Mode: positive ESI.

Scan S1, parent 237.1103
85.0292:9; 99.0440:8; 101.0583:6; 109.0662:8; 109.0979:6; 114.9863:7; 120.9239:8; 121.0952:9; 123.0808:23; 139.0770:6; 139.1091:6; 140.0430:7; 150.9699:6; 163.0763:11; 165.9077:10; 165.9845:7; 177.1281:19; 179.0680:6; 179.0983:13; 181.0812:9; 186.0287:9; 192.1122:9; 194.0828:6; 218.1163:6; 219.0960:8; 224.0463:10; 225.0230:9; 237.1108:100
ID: Tentative composition C11H18NaO4+. This spectrum alone may not be enough to confirm it. tR 62 s.

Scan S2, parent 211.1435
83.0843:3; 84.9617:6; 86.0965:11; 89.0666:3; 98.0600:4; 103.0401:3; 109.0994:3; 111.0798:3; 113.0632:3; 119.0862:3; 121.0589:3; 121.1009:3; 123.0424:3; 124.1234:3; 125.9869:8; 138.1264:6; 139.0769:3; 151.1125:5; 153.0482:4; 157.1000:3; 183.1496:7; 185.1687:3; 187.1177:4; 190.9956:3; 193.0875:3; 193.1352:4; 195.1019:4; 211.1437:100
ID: Ion formula C11H19N2O2+; adduct and structure open. This scan alone may not settle the call. tR 42 s.

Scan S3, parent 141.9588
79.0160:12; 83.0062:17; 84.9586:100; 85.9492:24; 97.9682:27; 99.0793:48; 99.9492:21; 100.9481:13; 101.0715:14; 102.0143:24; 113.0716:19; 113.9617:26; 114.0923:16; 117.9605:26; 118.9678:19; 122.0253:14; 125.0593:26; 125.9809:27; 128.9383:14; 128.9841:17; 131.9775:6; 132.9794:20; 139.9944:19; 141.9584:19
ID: Mass differences fit C2H2O to 99.9492, CO2 to 97.9682. tR 90 s.

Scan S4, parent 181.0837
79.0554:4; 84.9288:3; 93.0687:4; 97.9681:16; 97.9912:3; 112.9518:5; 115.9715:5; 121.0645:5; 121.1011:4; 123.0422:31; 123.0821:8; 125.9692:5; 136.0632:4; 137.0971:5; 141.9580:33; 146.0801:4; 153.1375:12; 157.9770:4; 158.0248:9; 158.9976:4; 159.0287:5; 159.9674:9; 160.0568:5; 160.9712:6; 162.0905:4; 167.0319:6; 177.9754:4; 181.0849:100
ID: Tentative composition C8H14NaO3+. This spectrum alone may not be enough to confirm it. tR 67 s.

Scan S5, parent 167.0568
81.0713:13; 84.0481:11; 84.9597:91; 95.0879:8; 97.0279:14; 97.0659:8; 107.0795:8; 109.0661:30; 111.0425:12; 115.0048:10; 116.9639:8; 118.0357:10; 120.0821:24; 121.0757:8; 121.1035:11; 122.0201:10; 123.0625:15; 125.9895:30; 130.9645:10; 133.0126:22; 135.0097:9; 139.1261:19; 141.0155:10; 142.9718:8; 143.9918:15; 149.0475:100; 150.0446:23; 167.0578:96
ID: Small ions: 97.0659 C6H9O+. tR 56 s.

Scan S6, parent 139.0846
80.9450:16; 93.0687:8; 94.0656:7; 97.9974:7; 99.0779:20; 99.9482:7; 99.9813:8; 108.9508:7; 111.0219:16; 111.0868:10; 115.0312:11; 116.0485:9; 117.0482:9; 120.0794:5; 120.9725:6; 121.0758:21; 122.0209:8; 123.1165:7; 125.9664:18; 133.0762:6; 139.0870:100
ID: Small ions: 121.0758 C7H9N2+. tR 86 s.

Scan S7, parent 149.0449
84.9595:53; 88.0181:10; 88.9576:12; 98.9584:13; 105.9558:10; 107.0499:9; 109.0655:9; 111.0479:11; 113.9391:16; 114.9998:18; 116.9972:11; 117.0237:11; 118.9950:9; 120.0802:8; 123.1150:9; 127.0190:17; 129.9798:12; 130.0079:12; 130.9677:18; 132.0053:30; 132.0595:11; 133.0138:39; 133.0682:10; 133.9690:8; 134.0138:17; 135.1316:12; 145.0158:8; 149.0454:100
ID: Unknown. tR 47 s.

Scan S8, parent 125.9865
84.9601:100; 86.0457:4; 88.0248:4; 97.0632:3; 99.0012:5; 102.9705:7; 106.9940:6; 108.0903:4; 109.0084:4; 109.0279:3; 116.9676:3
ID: Reads as inorganic or metal-containing ion. This scan alone may not settle the call. tR 67 s.

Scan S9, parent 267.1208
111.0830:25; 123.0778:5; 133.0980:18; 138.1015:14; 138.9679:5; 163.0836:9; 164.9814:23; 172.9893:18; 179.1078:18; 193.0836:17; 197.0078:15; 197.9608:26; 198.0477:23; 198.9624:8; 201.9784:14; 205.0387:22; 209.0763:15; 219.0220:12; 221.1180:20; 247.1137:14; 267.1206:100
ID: Tentative composition C12H20NaO5+. This spectrum alone may not be enough to confirm it. Some main peaks are unassigned, so the spectrum may be mixed. tR 98 s.

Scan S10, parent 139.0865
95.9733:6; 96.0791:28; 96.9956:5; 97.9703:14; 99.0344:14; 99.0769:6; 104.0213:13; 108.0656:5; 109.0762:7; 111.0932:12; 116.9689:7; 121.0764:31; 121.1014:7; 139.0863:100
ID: Tentative composition C7H11N2O+. tR 95 s.

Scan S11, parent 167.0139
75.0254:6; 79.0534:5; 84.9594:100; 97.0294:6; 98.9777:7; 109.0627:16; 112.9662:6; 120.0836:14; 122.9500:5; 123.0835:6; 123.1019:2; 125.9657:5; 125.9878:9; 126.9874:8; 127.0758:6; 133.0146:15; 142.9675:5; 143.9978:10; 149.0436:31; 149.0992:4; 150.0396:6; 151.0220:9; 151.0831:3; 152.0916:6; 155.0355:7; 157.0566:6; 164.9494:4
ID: Unknown. tR 73 s.

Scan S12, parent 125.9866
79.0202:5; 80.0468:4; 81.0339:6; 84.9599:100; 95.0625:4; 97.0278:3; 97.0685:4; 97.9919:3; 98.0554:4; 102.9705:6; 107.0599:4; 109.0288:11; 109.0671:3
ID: Probably not a sample metabolite as such: calcium adduct ion, CaC3H4NO2+. tR 102 s.

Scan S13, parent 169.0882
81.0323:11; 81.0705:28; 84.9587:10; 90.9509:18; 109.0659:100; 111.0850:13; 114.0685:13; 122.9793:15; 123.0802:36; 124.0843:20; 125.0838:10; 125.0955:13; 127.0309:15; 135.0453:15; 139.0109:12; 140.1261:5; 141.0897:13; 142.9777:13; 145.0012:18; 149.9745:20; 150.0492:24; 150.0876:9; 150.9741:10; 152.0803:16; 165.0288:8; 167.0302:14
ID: Mass differences fit C2H4O2 to 109.0659. Small ions: 109.0659 C7H9O+, 81.0705 C6H9+. tR 86 s.

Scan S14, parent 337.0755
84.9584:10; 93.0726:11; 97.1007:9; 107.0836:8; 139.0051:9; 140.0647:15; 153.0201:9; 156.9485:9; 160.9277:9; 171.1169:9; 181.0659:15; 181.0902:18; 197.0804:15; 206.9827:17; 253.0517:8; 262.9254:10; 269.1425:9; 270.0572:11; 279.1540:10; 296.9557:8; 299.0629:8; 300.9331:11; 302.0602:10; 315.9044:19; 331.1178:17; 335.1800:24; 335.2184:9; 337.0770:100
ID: Small ions: 171.1169 C13H15+, 97.1007 C7H13+. tR 37 s.

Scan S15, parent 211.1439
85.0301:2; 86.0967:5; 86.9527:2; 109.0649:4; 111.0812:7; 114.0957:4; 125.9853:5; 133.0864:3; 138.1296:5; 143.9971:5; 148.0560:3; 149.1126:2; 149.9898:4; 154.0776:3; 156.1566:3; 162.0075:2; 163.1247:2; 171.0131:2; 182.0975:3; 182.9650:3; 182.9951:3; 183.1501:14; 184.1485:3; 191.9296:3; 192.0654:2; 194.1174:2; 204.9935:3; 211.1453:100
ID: Tentative composition C11H19N2O2+. tR 74 s.

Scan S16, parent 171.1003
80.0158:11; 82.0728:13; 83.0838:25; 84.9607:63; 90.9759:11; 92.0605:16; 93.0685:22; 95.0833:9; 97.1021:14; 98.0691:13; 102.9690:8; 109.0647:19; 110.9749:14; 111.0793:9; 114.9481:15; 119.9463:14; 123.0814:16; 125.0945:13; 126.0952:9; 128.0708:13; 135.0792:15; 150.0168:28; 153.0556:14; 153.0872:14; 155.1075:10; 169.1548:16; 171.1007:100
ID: Mass differences fit 2 H2O to 135.0792, CH2O2 to 125.0945, C2H4O2 to 111.0793. tR 49 s.

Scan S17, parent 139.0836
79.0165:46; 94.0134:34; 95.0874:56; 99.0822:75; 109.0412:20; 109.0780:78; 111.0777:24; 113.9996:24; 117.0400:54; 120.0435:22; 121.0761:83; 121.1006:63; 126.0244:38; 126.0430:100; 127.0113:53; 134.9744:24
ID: Unknown. tR 59 s.

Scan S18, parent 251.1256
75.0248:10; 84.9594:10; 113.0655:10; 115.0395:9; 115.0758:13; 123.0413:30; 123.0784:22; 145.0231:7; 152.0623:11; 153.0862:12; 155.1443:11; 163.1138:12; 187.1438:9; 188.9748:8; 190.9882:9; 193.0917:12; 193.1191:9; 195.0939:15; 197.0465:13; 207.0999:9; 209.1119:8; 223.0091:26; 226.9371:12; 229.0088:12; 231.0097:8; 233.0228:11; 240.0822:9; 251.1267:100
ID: Tentative composition C12H20NaO4+. tR 58 s.

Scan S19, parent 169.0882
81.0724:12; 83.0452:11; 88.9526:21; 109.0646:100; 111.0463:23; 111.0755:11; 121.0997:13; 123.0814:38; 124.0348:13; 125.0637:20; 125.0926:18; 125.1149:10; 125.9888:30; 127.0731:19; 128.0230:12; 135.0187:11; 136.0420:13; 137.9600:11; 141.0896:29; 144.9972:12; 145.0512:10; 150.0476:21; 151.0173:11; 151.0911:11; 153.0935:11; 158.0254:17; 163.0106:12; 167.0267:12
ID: Mass differences fit CH2O2 to 123.0814. Small ions: 123.0814 C8H11O+. tR 55 s.

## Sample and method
Instrument: maXis
Run type: blank
Method: maXis
Data set: UCSF E lenta cultures of 30 isolates
Accession: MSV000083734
